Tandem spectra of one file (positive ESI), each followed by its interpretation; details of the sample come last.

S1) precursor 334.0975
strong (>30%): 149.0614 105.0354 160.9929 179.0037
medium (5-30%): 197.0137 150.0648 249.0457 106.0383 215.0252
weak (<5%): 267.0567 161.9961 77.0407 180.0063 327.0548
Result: Formula candidates: C11H21NNaO7S+ 0.59. The first would be C11H21NO7S as [M+Na]+. Under C11H21NNaO7S+: fragment formulas: 267.0567 C9H15O7S+, 249.0457 C9H13O6S+, 197.0137 C5H9O6S+. Elutes at 363 s.

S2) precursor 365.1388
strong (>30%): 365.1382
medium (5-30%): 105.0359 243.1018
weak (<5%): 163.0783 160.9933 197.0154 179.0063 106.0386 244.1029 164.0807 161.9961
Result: Ion formula C20H22NaO5+; adduct and structure open. Elutes at 409 s.

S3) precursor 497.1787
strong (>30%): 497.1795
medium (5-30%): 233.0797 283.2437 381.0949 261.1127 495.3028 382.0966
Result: Tentative composition C25H30NaO9+. Elutes at 335 s.
Annotated peaks: 381.0949 C19H18NaO7+ (loss of C6H12O2); 497.1795 precursor

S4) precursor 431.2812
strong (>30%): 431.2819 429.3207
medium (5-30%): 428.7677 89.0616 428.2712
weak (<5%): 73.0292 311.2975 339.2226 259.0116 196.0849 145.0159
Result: Fragments with one fitting formula: 89.0616 C4H9O2+, 73.0292 C3H5O2+. Possible markers: 89.0616 (polyethylene glycol unit). Elutes at 434 s.

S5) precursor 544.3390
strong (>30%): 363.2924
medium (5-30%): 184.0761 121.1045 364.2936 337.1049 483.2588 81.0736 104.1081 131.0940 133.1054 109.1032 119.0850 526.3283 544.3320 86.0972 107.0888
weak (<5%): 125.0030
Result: A weak lead: LPC 20:4, C28H50NO7P, [M+H]+. This scan alone may not settle the call. Elutes at 381 s.
Annotated peaks: 86.0972 C5H12N+; 104.1081 C5H14NO+; 109.1032 C8H13+; 119.0850 C9H11+; 184.0761 C12H10NO+; 363.2924 C23H39O3+ (loss of C5H12NO4P); 526.3283 C28H49NO6P+ (loss of H2O)

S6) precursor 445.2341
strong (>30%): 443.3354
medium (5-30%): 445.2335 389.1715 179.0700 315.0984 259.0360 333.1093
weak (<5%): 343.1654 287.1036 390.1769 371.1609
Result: Tentative composition C20H39NaO7P+. Much of the strong signal is not assigned to this ion. Elutes at 453 s.

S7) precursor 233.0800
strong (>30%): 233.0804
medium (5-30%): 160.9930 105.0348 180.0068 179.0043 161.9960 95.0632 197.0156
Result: Ion formula C11H14NaO4+; adduct and structure open. Elutes at 224 s.

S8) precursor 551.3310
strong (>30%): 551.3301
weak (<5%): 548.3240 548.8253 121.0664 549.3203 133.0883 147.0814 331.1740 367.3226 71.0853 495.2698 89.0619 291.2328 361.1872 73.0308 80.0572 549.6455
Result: Mass differences fit C4H8 to 495.2698. Fragments with one fitting formula: 71.0853 C5H11+. Elutes at 424 s.

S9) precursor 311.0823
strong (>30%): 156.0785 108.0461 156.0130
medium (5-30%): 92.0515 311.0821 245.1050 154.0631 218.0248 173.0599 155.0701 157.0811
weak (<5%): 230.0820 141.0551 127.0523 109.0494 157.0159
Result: Likely Sulfadimethoxine, COc1cc(NS(=O)(=O)c2ccc(N)cc2)nc(OC)n1 (C12H14N4O4S, [M+H]+). Elutes at 235 s.
Candidates for C12H14N4O4S [M+H]+, with the chance of each: Sulfadimethoxine, COc1cc(NS(=O)(=O)c2ccc(N)cc2)nc(OC)n1: 79%; sulphamoprine, COc1cc(OC)nc(NS(=O)(=O)c2ccc(N)cc2)n1: 9%; Sulfadoxine, COc1ncnc(NS(=O)(=O)c2ccc(N)cc2)c1OC: 5%; not listed: 7%
Annotated peaks: 141.0551 C7H9O3+ (loss of C5H6N4OS); 155.0701 C8H11O3+ (loss of C4H4N4OS); 156.0130 C6H6NO2S+ (piece *S(=O)(=O)c1ccc(N)cc1); 218.0248 C6H8N3O4S+ (piece *S(=O)(=O)Nc1cc(OC)nc(OC)n1); 245.1050 C12H13N4O2+ (loss of H2O2S); 311.0821 precursor

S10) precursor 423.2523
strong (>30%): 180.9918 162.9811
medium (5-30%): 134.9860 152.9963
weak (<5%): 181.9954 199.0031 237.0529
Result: [M+H]+ of C20H39O7P; best candidate, uncertain: dibutyl 2-dibutoxyphosphorylbutanedioate, CCCCOC(=O)CC(C(=O)OCCCC)P(=O)(OCCCC)OCCCC. Elutes at 453 s.
Candidates for C20H39O7P [M+H]+, with the chance of each: dibutyl 2-dibutoxyphosphorylbutanedioate, CCCCOC(=O)CC(C(=O)OCCCC)P(=O)(OCCCC)OCCCC: 64%; not listed: 36%
Annotated peaks: 134.9860 C3H4O4P+; 152.9963 C3H6O5P+; 162.9811 C4H4O5P+; 180.9918 C4H6O6P+

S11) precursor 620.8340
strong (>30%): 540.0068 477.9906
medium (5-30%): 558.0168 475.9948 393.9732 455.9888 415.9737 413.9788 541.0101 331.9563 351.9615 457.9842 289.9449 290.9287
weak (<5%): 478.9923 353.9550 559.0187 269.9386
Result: Reads as inorganic or metal-containing ion. This scan alone may not settle the call. Elutes at 314 s.

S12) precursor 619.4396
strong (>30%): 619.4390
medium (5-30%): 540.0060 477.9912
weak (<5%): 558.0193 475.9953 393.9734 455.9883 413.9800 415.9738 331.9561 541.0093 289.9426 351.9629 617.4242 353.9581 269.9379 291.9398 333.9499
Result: Ion formula C31H64NaO10+; adduct and structure open. Another ion of the same compound would help confirm this. Elutes at 437 s.

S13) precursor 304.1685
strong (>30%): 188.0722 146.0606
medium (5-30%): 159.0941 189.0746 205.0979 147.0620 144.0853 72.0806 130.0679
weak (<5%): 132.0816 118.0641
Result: Tentatively Val-trp, CC(C)C(N)C(=O)NC(Cc1c[nH]c2ccccc12)C(=O)O or a related isomer (C16H21N3O3, [M+H]+). Likely class: Carboxylic acids and derivatives. Elutes at 157 s.
Candidates for C16H21N3O3 [M+H]+, with the chance of each: Val-trp, CC(C)C(N)C(=O)NC(Cc1c[nH]c2ccccc12)C(=O)O: 63%; 2-(2-aminopentanoylamino)-3-(1H-indol-3-yl)propanoic acid, CCCC(N)C(=O)NC(Cc1c[nH]c2ccccc12)C(=O)O: 7%; tryptophylvaline, CC(C)C(NC(=O)C(N)Cc1c[nH]c2ccccc12)C(=O)O: 4%; not listed: 26%
Annotated peaks: 72.0806 C4H10N+; 118.0641 C8H8N+ (loss of C8H14N2O3); 132.0816 C9H10N+ (loss of C7H12N2O3); 146.0606 C9H8NO+ (loss of C7H14N2O2); 188.0722 C11H10NO2+ (loss of C5H12N2O); 205.0979 C11H13N2O2+ (loss of C5H9NO)

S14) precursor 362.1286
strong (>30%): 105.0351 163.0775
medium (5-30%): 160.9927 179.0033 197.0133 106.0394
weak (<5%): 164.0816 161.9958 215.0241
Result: No confident match or formula. Elutes at 399 s.

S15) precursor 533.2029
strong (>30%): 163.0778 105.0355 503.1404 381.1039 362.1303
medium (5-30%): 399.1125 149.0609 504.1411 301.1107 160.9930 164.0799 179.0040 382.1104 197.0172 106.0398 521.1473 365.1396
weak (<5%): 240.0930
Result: Tentative composition C26H26FN8O4+. The call may need more than this one scan. Elutes at 410 s.
Candidates for C26H25FN8O4 [M+H]+, with the chance of each: C#CCN(Cc1cc2c(=O)[nH]c(C)nc2cc1C)c1ccc(C(=O)NC(CCc2nn[nH]n2)C(=O)O)c(F)c1: 50%; not listed: 50%
Annotated peaks: 163.0778 C7H12FO3+; 240.0930 C14H11FN3+

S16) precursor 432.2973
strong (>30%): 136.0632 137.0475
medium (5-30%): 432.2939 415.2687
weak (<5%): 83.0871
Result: Likely formula C23H37N5O3 ([M+H]+, ion C23H38N5O3+). This scan alone may not settle the call. Elutes at 330 s.
Candidates for C23H37N5O3 [M+H]+, with the chance of each: O=C(O)CCCCCCCCCCCCCCCCC(=O)Nc1ncnc2nc[nH]c12 (in silico): 12%; not listed: 88%
Annotated peaks: 415.2687 C23H35N4O3+ (loss of NH3); 432.2939 precursor

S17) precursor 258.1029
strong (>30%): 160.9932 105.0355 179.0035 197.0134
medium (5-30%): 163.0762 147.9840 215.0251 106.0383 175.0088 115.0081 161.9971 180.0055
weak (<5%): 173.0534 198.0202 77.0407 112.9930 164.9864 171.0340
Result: Reads as metal adduct ion. Elutes at 275 s.

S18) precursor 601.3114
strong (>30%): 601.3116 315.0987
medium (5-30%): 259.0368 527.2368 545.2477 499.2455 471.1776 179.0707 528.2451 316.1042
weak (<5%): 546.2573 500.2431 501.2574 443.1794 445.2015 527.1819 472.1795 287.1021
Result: Likely formula C28H51O10P ([M+Na]+, ion C28H51NaO10P+). Elutes at 496 s.
Annotated peaks: 179.0707 C10H11O3+; 443.1794 C19H33NaO8P+ (loss of C9H18O2); 471.1776 C20H33NaO9P+ (loss of C8H18O); 527.2368 C24H41NaO9P+ (loss of C4H10O); 545.2477 C24H43NaO10P+ (loss of C4H8); 601.3116 precursor

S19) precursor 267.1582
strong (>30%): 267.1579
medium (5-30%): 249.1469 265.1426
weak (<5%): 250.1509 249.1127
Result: Tentatively Brassylic acid, O=C(O)CCCCCCCCCCCC(=O)O or a related isomer (C13H24O4, [M+Na]+). Elutes at 202 s.
Candidates for C13H24O4 [M+Na]+, with the chance of each: Brassylic acid, O=C(O)CCCCCCCCCCCC(=O)O: 41%; 7-Megastigmene-3,5,6,9-tetraol, CC(O)C=CC1(O)C(C)(C)CC(O)CC1(C)O: 3%; not listed: 56%
Annotated peaks: 249.1469 C13H22NaO3+ (loss of H2O); 267.1579 precursor

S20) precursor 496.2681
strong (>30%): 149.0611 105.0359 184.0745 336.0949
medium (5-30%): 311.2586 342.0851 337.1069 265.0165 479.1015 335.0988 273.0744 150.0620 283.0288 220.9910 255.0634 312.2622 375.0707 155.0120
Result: Likely formula C22H42NO9P ([M+H]+, ion C22H43NO9P+). This scan alone may not settle the call. Elutes at 362 s.
Annotated peaks: 149.0611 C9H9O2+; 273.0744 C8H18O8P+; 311.2586 C19H35O3+ (loss of C3H8NO6P); 337.1069 C13H22O8P+ (loss of C9H21NO)

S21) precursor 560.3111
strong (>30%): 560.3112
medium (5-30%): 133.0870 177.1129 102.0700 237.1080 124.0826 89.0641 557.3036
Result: Likely formula C27H42O11 ([M+NH4]+, ion C27H46NO11+). This scan alone may not settle the call. Elutes at 242 s.
Candidates for C27H42O11 [M+NH4]+, with the chance of each: CC12CCC(OC3OC(C(=O)O)C(O)C(O)C3O)CC1CCC1C2C(O)CC2(C)C1CCC2(O)C(=O)CO: 9%; Cortolone-3-glucuronide, CC12CC(OC3OC(C(=O)O)C(O)C(O)C3O)CCC1CCC1C2C(=O)CC2(C)C1CCC2(O)C(O)CO: 7%; not listed: 84%
Annotated peaks: 133.0870 C6H13O3+; 177.1129 C8H17O4+; 560.3112 precursor

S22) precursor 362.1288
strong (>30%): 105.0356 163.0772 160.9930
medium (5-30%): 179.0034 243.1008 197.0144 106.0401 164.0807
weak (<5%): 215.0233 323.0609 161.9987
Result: No confident match or formula. Elutes at 407 s.

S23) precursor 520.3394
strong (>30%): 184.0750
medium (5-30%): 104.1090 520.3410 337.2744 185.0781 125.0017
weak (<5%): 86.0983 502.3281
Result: A weak lead: LPC 18:2, C26H50NO7P, [M+H]+. Elutes at 379 s.
Annotated peaks: 86.0983 C5H12N+; 104.1090 C5H14NO+; 125.0017 C2H6O4P+; 337.2744 C21H37O3+ (loss of C5H14NO4P); 520.3410 precursor

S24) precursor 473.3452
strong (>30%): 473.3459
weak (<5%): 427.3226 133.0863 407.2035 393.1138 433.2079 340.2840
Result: Tentative composition C24H50NaO7+. This scan alone may not settle the call. Elutes at 429 s.

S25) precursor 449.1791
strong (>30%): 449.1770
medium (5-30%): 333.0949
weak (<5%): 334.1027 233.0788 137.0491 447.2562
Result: Tentative composition C21H30NaO9+. This scan alone may not settle the call. Elutes at 305 s.
Annotated peaks: 333.0949 C15H18NaO7+ (loss of C6H12O2); 449.1770 precursor

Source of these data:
Sample origin: Homo sapiens
MS platform: maXis
Study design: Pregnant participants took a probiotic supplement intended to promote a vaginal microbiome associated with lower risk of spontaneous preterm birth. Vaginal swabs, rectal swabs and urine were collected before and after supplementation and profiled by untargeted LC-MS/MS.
Sample: material: vaginal swab; treatment: after probiotic supplement; clinical group: pregnant; method: C18 RP-UHPLC, positive, Bruker maXis Impact
Project: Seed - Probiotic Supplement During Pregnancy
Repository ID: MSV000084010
